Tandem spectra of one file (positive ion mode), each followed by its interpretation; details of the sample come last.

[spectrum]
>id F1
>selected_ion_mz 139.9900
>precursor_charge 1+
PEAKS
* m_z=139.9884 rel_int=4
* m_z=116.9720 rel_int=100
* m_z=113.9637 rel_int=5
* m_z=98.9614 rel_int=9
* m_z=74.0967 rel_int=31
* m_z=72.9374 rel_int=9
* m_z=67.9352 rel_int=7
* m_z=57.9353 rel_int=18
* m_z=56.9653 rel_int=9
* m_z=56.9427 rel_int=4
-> Reads as inorganic or metal-containing ion. Observed at 10.1 min.

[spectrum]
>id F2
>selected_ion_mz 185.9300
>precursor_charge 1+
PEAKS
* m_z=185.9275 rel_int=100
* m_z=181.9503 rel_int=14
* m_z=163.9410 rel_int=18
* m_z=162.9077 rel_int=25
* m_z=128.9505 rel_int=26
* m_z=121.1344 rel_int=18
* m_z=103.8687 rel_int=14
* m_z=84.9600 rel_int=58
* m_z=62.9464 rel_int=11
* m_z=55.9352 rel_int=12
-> Reads as inorganic or metal-containing ion. Observed at 6.8 min.

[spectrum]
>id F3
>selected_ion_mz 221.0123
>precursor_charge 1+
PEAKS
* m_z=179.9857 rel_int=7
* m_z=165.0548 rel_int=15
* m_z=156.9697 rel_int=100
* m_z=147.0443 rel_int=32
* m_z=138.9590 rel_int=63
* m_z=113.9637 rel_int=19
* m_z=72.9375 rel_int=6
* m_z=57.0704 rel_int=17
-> Reads as inorganic or metal-containing ion. Observed at 10.5 min.

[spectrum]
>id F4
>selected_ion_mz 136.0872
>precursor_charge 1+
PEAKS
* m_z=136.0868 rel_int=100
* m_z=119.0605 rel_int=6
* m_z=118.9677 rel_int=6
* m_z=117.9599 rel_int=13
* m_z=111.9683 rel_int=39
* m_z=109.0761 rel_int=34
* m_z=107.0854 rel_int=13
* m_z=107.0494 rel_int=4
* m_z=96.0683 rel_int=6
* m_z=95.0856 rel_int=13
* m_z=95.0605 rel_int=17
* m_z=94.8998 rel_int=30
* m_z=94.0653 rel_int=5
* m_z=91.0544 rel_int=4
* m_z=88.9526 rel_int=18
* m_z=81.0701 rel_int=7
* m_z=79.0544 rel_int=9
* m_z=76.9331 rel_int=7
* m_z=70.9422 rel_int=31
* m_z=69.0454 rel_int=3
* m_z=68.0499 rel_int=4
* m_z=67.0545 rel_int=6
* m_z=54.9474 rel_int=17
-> Composition C7H10N3+; not identified further. Observed at 10.5 min.

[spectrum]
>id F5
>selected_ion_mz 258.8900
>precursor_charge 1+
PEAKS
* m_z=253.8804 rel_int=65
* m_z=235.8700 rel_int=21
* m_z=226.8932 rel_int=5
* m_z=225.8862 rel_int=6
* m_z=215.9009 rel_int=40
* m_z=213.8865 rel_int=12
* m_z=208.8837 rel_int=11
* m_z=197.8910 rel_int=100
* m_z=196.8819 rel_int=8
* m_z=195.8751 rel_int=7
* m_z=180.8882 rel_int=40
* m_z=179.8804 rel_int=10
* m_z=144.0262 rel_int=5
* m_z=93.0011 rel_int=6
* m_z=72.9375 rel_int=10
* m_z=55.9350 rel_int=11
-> Reads as inorganic or metal-containing ion. Observed at 6.9 min.

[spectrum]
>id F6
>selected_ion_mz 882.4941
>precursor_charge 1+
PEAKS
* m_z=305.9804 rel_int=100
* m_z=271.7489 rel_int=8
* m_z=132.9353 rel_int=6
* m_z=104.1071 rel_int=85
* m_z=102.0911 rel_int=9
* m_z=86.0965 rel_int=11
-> No formula scored well. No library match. Observed at 10.6 min.

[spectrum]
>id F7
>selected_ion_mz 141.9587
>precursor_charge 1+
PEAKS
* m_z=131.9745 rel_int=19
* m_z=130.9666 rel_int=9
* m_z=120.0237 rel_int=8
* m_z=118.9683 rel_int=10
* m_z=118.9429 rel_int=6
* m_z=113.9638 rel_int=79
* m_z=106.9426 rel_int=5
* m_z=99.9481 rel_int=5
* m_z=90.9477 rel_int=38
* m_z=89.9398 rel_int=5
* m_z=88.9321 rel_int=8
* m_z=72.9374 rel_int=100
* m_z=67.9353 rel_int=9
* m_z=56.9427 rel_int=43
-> Reads as inorganic or metal-containing ion. Observed at 7.5 min.

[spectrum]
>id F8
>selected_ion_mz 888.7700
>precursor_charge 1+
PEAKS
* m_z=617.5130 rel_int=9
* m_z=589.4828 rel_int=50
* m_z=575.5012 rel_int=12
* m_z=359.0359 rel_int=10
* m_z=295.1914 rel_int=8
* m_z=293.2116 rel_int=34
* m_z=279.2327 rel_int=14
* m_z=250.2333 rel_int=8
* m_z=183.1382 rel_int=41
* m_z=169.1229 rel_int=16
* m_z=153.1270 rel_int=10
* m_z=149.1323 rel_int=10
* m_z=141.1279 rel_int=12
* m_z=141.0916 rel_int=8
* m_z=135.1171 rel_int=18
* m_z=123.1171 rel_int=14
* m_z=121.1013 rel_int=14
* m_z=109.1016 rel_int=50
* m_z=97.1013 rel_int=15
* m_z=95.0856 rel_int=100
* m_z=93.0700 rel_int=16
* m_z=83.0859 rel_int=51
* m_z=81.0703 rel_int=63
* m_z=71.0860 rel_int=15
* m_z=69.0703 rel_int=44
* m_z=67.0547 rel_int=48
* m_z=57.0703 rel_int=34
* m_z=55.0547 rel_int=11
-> Likely formula C55H98O7 ([M+NH4]+, ion C55H102NO7+). Likely class: Glycerolipids. Observed at 11.1 min.
Assigned peaks: 55.0547 C4H7+; 57.0703 C4H9+; 67.0547 C5H7+; 69.0703 C5H9+; 71.0860 C5H11+; 81.0703 C6H9+; 83.0859 C6H11+; 93.0700 C7H9+; 95.0856 C7H11+; 97.1013 C7H13+; 109.1016 C8H13+; 121.1013 C9H13+; 123.1171 C9H15+; 135.1171 C10H15+; 141.0916 C8H13O2+; 141.1279 C9H17O+; 149.1323 C11H17+; 153.1270 C10H17O+; 169.1229 C10H17O2+; 183.1382 C11H19O2+; 279.2327 C18H31O2+; 293.2116 C18H29O3+; 295.1914 C17H27O4+; 575.5012 C37H67O4+; 589.4828 C37H65O5+; 617.5130 C39H69O5+

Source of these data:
Instrument: Q Exactive
Run type: blank
Title: ABX 3D Mouse Plates 22-28
Repository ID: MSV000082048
